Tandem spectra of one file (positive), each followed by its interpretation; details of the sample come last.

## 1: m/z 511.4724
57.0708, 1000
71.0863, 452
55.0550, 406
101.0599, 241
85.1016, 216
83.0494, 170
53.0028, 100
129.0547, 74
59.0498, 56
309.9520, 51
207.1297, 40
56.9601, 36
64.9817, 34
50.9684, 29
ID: Tentative composition C32H63O4+. Likely class: Fatty Acyls. (p = 0.75). Eluted at 11.9 min.
Fragment ions: 129.0547 C6H9O3+; 101.0599 C5H9O2+; 85.1016 C6H13+; 83.0494 C5H7O+; 71.0863 C5H11+; 59.0498 C3H7O+; 57.0708 C4H9+; 55.0550 C4H7+; 53.0028 C3HO+

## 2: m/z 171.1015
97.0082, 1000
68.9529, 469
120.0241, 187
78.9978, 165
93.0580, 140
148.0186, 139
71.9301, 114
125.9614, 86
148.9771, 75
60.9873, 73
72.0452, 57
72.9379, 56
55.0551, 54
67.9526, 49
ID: Tentative composition C9H15O3+. The call may need more than this one scan. Much of the strong signal is not assigned to this ion. Eluted at 10.1 min.

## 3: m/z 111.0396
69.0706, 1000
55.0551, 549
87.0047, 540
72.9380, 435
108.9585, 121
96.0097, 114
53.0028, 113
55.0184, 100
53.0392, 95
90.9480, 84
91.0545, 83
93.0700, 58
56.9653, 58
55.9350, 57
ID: Unassigned. Eluted at 11.3 min.

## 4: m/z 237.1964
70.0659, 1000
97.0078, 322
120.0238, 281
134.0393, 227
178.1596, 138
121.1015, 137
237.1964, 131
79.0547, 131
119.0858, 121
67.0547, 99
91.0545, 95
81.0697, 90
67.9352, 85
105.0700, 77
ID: Tentative composition C14H25N2O+. (p = 0.54). Eluted at 11.0 min.
Fragment ions: 237.1964 precursor; 178.1596 C12H20N+ (loss of C2H5NO); 121.1015 C9H13+ (loss of C5H12N2O); 119.0858 C9H11+ (loss of C5H14N2O); 105.0700 C8H9+ (loss of C6H16N2O); 91.0545 C7H7+ (loss of C7H18N2O); 81.0697 C6H9+ (loss of C8H16N2O); 79.0547 C6H7+ (loss of C8H18N2O); 70.0659 C4H8N+ (loss of C10H17NO); 67.0547 C5H7+ (loss of C9H18N2O)

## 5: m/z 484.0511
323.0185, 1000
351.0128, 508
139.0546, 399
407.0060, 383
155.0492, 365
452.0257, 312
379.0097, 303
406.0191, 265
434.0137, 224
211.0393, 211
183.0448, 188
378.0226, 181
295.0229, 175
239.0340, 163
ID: Precursor loses CH4O to 452.0257. Eluted at 11.9 min.

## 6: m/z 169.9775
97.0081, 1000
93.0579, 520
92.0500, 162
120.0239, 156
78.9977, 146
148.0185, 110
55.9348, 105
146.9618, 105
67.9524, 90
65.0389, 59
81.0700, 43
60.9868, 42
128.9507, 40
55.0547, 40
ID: Not annotated. Eluted at 10.2 min.

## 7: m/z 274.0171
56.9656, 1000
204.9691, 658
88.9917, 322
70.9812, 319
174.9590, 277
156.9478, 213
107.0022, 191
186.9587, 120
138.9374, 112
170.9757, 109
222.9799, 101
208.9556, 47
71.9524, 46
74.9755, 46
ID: Reads as inorganic or metal-containing ion. (p = 0.80). Eluted at 9.9 min.

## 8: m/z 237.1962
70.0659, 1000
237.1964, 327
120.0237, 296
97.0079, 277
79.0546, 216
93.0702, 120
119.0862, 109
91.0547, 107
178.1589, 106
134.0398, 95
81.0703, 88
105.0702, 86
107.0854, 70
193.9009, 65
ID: Tentative composition C14H25N2O+. (p = 0.54). Eluted at 11.7 min.
Fragment ions: 237.1964 precursor; 178.1589 C12H20N+ (loss of C2H5NO); 119.0862 C9H11+ (loss of C5H14N2O); 107.0854 C8H11+ (loss of C6H14N2O); 105.0702 C8H9+ (loss of C6H16N2O); 93.0702 C7H9+ (loss of C7H16N2O); 91.0547 C7H7+ (loss of C7H18N2O); 81.0703 C6H9+ (loss of C8H16N2O); 79.0546 C6H7+ (loss of C8H18N2O); 70.0659 C4H8N+ (loss of C10H17NO)

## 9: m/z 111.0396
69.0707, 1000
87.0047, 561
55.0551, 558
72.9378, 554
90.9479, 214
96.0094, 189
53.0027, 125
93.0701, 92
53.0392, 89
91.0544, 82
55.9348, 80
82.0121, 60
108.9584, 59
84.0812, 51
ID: No confident match or formula. Eluted at 10.5 min.

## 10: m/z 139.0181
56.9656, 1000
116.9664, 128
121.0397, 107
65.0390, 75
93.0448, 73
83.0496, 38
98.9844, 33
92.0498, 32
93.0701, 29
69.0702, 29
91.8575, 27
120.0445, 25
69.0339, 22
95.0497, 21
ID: Fragments with one fitting formula: 93.0448 C5H5N2+, 65.0390 C5H5+. Eluted at 12.0 min.

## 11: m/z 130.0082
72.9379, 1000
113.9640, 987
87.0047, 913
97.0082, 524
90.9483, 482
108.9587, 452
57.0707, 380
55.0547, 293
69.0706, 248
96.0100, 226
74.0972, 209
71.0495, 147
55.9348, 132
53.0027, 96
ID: Unassigned. Eluted at 11.3 min.

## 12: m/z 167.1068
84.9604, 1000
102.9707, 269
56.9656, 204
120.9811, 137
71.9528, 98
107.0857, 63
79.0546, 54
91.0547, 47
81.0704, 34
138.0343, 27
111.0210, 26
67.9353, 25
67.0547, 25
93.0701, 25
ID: Tentative composition C10H15O2+. This ion alone may not settle the call. Much of the strong signal is not assigned to this ion. Eluted at 12.8 min.

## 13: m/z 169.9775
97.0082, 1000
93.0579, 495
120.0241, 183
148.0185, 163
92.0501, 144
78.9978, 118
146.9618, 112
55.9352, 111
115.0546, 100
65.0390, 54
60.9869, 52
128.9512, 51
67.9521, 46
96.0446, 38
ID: Unknown. Eluted at 10.6 min.

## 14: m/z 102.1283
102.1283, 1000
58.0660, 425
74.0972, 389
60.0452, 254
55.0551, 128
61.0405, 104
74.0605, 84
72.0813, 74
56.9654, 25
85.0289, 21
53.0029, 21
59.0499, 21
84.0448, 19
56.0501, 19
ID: Precursor loses C2H4 to 74.0972. Fragments with one fitting formula: 72.0813 C4H10N+. Eluted at 12.9 min.

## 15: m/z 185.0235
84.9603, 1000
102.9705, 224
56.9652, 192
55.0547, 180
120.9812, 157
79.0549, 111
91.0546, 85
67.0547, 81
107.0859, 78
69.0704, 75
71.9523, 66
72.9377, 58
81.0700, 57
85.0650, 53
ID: Unassigned. Eluted at 11.7 min.

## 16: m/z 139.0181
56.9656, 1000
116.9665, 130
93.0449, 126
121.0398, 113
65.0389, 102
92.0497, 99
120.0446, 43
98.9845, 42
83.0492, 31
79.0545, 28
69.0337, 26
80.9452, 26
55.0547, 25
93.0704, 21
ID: Fragments with one fitting formula: 93.0449 C5H5N2+, 92.0497 C6H6N+, 65.0389 C5H5+. Eluted at 10.6 min.

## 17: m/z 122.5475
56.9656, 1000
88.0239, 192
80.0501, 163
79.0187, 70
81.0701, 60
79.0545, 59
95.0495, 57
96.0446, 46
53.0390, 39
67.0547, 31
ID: Unknown. Eluted at 10.2 min.

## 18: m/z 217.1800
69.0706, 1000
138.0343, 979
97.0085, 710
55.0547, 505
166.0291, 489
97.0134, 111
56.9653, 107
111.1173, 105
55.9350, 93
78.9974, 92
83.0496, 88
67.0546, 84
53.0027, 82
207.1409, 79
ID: Likely formula C12H24O3 ([M+H]+, ion C12H25O3+). Much of the strong signal is not assigned to this ion. Eluted at 12.3 min.

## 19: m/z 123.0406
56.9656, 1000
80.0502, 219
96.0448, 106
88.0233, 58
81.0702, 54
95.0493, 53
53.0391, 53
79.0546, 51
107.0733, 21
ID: Fragments with one fitting formula: 53.0391 C4H5+. Eluted at 11.8 min.

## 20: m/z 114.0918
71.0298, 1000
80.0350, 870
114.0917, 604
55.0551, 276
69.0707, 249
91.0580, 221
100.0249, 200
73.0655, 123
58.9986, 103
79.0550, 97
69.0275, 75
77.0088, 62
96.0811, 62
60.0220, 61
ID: Composition C6H12NO+; not identified further. Much of the strong signal is not assigned to this ion. Eluted at 10.1 min.

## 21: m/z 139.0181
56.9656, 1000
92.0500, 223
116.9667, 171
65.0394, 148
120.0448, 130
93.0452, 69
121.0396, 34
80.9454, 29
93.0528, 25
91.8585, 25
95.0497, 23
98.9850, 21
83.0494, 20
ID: Fragments with one fitting formula: 92.0500 C6H6N+. Eluted at 10.0 min.

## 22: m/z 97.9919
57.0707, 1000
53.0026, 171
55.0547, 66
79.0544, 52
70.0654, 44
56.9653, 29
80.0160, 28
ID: Unknown. Eluted at 12.6 min.

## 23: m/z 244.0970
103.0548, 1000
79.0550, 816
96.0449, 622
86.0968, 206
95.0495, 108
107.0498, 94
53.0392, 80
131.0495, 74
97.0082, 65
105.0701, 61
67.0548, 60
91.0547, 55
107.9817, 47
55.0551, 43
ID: Likely formula C14H13NO3 ([M+H]+, ion C14H14NO3+). (p = 0.84). Eluted at 9.9 min.
Fragment ions: 131.0495 C9H7O+ (loss of C5H7NO2); 107.0498 C7H7O+ (loss of C7H7NO2); 105.0701 C8H9+ (loss of C6H5NO3); 103.0548 C8H7+ (loss of C6H7NO3); 96.0449 C5H6NO+ (loss of C9H8O2); 95.0495 C6H7O+ (loss of C8H7NO2); 91.0547 C7H7+ (loss of C7H7NO3); 79.0550 C6H7+ (loss of C8H7NO3); 67.0548 C5H7+ (loss of C9H7NO3); 55.0551 C4H7+ (loss of C10H7NO3); 53.0392 C4H5+ (loss of C10H9NO3)

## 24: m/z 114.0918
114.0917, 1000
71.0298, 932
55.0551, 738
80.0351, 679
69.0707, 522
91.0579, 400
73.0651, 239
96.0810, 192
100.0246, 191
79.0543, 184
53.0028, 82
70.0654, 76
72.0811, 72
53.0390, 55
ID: Composition C6H12NO+; not identified further. Eluted at 13.1 min.

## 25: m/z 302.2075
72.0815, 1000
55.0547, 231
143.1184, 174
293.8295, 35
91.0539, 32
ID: Likely formula C14H27N3O4 ([M+H]+, ion C14H28N3O4+). (p = 0.74). Eluted at 9.5 min.
Fragment ions: 143.1184 C7H15N2O+ (loss of C7H13NO3); 72.0815 C4H10N+; 55.0547 C4H7+

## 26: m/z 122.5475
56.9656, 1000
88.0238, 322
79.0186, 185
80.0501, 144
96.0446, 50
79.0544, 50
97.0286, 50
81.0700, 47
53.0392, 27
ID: Not annotated. Eluted at 12.1 min.

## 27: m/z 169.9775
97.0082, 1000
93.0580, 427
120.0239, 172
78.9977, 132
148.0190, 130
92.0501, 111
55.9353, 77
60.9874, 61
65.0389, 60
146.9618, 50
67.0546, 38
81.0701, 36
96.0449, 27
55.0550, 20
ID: No annotation. Eluted at 12.5 min.

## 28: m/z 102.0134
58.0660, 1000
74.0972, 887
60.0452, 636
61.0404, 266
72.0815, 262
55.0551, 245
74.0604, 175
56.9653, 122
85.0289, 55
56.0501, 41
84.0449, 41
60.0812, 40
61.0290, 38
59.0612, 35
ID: Not annotated. Eluted at 12.4 min.

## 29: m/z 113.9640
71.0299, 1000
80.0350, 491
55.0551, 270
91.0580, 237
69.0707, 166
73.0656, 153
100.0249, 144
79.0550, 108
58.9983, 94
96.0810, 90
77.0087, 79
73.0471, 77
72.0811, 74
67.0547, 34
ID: Unknown. Eluted at 9.8 min.

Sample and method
Acquired on: Thermo-Fisher Q-Orbitrap MS/MS
Preparation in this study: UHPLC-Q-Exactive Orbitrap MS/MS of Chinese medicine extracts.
Title: B metadata-massive datasets upload-2021-11-1
